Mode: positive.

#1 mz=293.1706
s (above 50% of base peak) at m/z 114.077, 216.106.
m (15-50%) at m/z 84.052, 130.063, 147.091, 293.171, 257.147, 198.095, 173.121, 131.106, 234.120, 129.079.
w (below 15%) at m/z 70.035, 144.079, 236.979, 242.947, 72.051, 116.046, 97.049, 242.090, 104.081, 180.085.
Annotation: Small ions: 104.081 C3H10N3O+. Retention time: 0.2 min.

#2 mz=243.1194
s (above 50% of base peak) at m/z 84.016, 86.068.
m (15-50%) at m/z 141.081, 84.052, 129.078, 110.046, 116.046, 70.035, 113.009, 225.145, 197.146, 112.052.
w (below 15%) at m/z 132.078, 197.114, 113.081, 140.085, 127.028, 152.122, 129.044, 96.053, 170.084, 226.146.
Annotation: Losses from the precursor: CH2O2 to 197.114. Small ions: 113.081 C4H9N4+. Retention time: 0.7 min.

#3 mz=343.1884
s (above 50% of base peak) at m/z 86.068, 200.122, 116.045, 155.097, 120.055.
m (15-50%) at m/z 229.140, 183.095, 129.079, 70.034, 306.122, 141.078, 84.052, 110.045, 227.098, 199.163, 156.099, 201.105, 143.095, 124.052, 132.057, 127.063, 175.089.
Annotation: Small ions: 120.055 C6H6N3+. Retention time: 1.9 min.

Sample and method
Organism or sample type: Polyporus leptocephalus
MS platform: impact HD
Sample: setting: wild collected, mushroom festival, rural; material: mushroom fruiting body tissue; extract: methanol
Dataset: Mount Pisgah Mushrooms 2019 Samples
